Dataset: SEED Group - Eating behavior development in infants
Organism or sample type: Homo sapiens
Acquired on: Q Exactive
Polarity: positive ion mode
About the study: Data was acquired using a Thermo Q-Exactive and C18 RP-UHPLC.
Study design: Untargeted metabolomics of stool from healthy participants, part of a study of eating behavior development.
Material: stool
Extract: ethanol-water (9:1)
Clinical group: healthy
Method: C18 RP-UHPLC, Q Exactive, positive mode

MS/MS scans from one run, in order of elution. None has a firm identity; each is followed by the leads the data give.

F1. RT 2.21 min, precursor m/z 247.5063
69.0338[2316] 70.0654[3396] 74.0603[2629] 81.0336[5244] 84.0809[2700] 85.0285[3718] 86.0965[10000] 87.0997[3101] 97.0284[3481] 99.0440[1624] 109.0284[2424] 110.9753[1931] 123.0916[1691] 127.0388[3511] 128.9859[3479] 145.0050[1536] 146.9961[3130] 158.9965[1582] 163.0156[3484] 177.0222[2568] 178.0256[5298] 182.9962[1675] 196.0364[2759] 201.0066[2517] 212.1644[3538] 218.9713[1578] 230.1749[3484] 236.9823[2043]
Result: Unassigned.

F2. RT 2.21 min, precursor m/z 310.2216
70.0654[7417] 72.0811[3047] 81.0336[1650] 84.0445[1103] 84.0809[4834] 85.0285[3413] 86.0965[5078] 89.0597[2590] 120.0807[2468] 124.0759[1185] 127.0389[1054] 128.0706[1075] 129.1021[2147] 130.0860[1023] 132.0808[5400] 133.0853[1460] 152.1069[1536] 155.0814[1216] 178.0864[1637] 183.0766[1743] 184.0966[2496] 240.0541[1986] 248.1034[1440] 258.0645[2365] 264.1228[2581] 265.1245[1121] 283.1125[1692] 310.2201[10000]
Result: Low-mass fragments fit 152.1069 C9H14NO+, 129.1021 C6H13N2O+, 124.0759 C7H10NO+, 120.0807 C8H10N+, 89.0597 C4H9O2+, 86.0965 C5H12N+, 85.0285 C4H5O2+, 84.0809 C5H10N+, 84.0445 C4H6NO+, 81.0336 C5H5O+, 72.0811 C4H10N+, 70.0654 C4H8N+. Commonly read as 120.0807 (phenylalanine immonium), 89.0597 (polyethylene glycol unit), 86.0965 (leucine or isoleucine immonium), though other structures fit. Tentative formulas, best first: C14H32NO6+ (score 0.19, explains 61%).

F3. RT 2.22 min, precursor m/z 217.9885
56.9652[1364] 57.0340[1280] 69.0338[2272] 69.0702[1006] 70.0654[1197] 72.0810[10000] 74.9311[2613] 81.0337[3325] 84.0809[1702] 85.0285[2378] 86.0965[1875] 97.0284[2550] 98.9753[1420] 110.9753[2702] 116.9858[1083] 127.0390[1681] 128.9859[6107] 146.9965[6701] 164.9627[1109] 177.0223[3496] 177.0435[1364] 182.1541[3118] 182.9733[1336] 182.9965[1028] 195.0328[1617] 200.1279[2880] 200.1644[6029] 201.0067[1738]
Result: Unknown.

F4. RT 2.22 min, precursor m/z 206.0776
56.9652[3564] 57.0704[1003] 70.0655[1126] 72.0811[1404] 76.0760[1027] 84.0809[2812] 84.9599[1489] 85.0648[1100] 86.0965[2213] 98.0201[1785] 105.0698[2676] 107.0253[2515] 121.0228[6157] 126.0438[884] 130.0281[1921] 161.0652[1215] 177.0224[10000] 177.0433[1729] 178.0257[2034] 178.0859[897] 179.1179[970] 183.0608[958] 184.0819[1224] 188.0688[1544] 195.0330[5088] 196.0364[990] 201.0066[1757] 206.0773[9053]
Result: Ion formula probably C9H13NNaO3+. Another ion of the same compound would help confirm this. Some main peaks are unassigned, so the spectrum may be mixed.

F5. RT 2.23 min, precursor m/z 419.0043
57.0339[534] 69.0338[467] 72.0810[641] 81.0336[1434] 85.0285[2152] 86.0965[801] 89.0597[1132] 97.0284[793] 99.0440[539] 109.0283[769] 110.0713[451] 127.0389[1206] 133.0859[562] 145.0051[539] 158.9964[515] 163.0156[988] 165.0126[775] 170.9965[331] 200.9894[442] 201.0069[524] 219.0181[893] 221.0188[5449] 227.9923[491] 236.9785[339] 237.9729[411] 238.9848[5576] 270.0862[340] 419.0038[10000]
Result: Low-mass fragments fit 127.0389 C6H7O3+, 110.0713 C5H8N3+, 109.0283 C6H5O2+, 99.0440 C5H7O2+, 97.0284 C5H5O2+, 89.0597 C4H9O2+, 86.0965 C5H12N+, 85.0285 C4H5O2+, 81.0336 C5H5O+, 72.0810 C4H10N+, 69.0338 C4H5O+, 57.0339 C3H5O+. Commonly read as 89.0597 (polyethylene glycol unit), though other structures fit.

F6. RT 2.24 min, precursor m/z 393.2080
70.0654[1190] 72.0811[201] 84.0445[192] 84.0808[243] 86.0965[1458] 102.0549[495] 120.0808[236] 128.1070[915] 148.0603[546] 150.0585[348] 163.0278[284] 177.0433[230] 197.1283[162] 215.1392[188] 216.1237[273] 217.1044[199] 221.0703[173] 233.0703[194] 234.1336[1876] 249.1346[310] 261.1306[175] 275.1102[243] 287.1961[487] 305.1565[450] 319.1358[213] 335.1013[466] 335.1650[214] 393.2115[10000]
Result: Low-mass fragments fit 128.1070 C7H14NO+, 120.0808 C8H10N+, 102.0549 C4H8NO2+, 86.0965 C5H12N+, 84.0808 C5H10N+, 84.0445 C4H6NO+, 72.0811 C4H10N+, 70.0654 C4H8N+. Commonly read as 86.0965 (leucine or isoleucine immonium), 70.0654 (proline immonium), though other structures fit.

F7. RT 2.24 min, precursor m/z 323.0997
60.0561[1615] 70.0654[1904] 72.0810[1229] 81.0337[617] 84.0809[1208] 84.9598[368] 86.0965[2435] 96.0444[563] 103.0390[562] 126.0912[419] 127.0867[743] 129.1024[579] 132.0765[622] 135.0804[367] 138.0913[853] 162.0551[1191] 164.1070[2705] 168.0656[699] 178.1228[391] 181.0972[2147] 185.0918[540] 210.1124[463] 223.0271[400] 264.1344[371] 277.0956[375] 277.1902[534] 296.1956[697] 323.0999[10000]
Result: Precursor loses CH2O2 to 277.0956. Low-mass fragments fit 168.0656 C8H10NO3+, 164.1070 C10H14NO+, 138.0913 C8H12NO+, 135.0804 C9H11O+, 129.1024 C6H13N2O+, 127.0867 C6H11N2O+, 126.0912 C7H12NO+, 103.0390 C4H7O3+, 96.0444 C5H6NO+, 86.0965 C5H12N+, 84.0809 C5H10N+, 81.0337 C5H5O+, 72.0810 C4H10N+, 70.0654 C4H8N+. Commonly read as 86.0965 (leucine or isoleucine immonium), 84.0809 (lysine or pipecolate immonium), 70.0654 (proline immonium), though other structures fit. Tentative formulas, best first: C11H20N2O7P+ (score 0.33, explains 82%); C16H16N2NaO4+ (score 0.17, explains 82%); C13H15N4O6+ (score 0.16, explains 89%).

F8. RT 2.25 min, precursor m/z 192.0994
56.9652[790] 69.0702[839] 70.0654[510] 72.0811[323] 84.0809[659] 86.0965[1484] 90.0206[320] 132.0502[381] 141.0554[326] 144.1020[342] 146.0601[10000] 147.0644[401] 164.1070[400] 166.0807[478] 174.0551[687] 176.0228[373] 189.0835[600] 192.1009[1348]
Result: Composition C9H15NNaO2+; not identified further. Another ion of the same compound would help confirm this. Some main peaks are unassigned, so the spectrum may be mixed.

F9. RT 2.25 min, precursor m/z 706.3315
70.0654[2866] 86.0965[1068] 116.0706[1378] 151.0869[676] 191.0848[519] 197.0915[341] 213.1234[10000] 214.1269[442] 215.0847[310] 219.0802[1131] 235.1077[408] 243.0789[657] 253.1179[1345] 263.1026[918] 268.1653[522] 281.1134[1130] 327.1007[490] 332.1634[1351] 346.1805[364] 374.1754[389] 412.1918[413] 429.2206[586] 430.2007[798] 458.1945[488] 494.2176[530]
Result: Low-mass fragments fit 151.0869 C8H11N2O+, 116.0706 C5H10NO2+, 86.0965 C5H12N+, 70.0654 C4H8N+. Commonly read as 70.0654 (proline immonium), though other structures fit.

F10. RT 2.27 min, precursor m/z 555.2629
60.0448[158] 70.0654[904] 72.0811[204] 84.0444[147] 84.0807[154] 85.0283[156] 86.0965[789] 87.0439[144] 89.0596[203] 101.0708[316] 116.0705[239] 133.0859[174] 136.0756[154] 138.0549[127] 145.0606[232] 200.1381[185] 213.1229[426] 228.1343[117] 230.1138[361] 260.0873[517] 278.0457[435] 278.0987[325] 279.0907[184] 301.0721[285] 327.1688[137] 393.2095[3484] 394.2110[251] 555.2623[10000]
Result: Precursor loses C6H10O5 to 393.2095. Low-mass fragments fit 145.0606 C5H9N2O3+, 116.0705 C5H10NO2+, 101.0708 C4H9N2O+, 89.0596 C4H9O2+, 86.0965 C5H12N+, 72.0811 C4H10N+, 70.0654 C4H8N+. Commonly read as 86.0965 (leucine or isoleucine immonium), 70.0654 (proline immonium), though other structures fit.

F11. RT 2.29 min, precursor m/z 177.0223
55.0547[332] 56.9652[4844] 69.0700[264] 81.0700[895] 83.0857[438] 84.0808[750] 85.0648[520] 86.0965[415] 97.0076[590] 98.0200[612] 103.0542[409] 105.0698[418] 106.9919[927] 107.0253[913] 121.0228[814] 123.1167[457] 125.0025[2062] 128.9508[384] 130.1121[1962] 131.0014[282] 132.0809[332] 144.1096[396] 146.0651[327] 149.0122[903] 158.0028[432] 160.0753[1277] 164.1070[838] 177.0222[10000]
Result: Reads as calcium adduct ion (CaC8H9O2+).

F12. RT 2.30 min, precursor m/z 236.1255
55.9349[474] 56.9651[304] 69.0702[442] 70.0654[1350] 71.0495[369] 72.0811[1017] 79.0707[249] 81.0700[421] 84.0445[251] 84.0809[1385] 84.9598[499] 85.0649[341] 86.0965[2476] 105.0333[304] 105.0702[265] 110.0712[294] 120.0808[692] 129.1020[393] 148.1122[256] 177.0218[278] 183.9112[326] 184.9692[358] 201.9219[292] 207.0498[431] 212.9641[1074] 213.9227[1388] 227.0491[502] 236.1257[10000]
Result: Ion formula probably C11H19NNaO3+. Another ion of the same compound would help confirm this.
Peak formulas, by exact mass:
- m/z 69.0702 C5H9+ loss of C6H10NNaO3
- m/z 70.0654 C4H8N+ loss of C7H11NaO3
- m/z 71.0495 C4H7O+ loss of C7H12NNaO2
- m/z 72.0811 C4H10N+ loss of C7H9NaO3
- m/z 81.0700 C6H9+ loss of C5H10NNaO3
- m/z 84.0445 C4H6NO+ loss of C7H13NaO2
- m/z 84.0809 C5H10N+ loss of C6H9NaO3
- m/z 85.0649 C5H9O+ loss of C6H10NNaO2
- m/z 86.0965 C5H12N+ loss of C6H7NaO3
- m/z 105.0333 C7H5O+ loss of C4H14NNaO2
- m/z 105.0702 C8H9+ loss of C3H10NNaO3
- m/z 120.0808 C8H10N+ loss of C3H9NaO3
- m/z 148.1122 C10H14N+ loss of CH5NaO3
- m/z 236.1257 C11H19NNaO3+ (precursor)

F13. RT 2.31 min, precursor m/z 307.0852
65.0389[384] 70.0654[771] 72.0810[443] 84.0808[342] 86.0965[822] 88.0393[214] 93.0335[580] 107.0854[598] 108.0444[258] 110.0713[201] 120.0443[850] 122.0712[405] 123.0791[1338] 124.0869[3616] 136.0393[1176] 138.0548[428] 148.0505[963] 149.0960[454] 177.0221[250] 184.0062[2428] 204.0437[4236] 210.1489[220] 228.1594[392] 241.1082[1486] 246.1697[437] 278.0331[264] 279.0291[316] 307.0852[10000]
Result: [M+H]+ of C13H14N4O3S, probably Cc1cc(C)nc(NS(=O)(=O)c2ccc(NC=O)cc2)n1. Class: Benzene and substituted derivatives.
Peak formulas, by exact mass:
- m/z 65.0389 C5H5+
- m/z 70.0654 C4H8N+
- m/z 72.0810 C4H10N+
- m/z 84.0808 C5H10N+
- m/z 88.0393 C3H6NO2+
- m/z 93.0335 C6H5O+
- m/z 107.0854 C8H11+ loss of C5H4N4O3S
- m/z 108.0444 C6H6NO+ loss of C7H9N3O2S
- m/z 110.0713 C5H8N3+ loss of C8H7NO3S
- m/z 120.0443 C7H6NO+ (piece *c1ccc(NC=O)cc1)
- m/z 122.0712 C6H8N3+ (piece *Nc1nc(C)cc(C)n1)
- m/z 123.0791 C6H9N3+•
- m/z 124.0869 C6H10N3+ (piece *Nc1nc(C)cc(C)n1)
- m/z 136.0393 C7H6NO2+ loss of C6H9N3OS
- m/z 138.0548 C7H8NO2+ loss of C6H7N3OS
- m/z 148.0505 C7H6N3O+ loss of C6H9NO2S
- m/z 149.0960 C10H13O+ loss of C3H2N4O2S
- m/z 177.0221 C7H5N4S+ loss of C6H10O3
- m/z 184.0062 C7H6NO3S+ (piece *S(=O)(=O)c1ccc(NC=O)cc1)
- m/z 204.0437 C6H10N3O3S+ loss of C7H5N
- m/z 241.1082 C13H13N4O+ loss of H2O2S
- m/z 307.0852 C13H15N4O3S+ (precursor)
Ranked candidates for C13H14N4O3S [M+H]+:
- 71% Cc1cc(C)nc(NS(=O)(=O)c2ccc(NC=O)cc2)n1
- 29% other

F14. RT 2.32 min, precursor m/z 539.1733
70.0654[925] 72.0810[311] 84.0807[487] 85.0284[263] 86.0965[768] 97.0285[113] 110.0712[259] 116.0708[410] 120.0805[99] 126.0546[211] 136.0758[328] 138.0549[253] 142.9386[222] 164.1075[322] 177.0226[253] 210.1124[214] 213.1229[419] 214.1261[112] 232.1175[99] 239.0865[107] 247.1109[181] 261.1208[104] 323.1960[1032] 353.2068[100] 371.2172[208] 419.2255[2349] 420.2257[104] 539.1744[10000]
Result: Low-mass fragments fit 164.1075 C10H14NO+, 138.0549 C7H8NO2+, 136.0758 C8H10NO+, 116.0708 C5H10NO2+, 110.0712 C5H8N3+, 86.0965 C5H12N+, 85.0284 C4H5O2+, 84.0807 C5H10N+, 72.0810 C4H10N+, 70.0654 C4H8N+. Commonly read as 86.0965 (leucine or isoleucine immonium), 84.0807 (lysine or pipecolate immonium), 70.0654 (proline immonium), though other structures fit.

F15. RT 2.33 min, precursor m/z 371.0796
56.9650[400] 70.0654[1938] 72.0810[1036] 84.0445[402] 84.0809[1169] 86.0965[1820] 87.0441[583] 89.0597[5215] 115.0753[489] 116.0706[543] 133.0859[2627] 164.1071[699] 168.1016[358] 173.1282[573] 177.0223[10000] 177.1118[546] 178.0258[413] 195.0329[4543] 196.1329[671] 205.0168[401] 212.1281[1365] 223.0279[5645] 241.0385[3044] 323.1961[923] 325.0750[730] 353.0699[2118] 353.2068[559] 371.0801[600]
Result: Likely metal adduct ion. This scan alone may not settle the call.
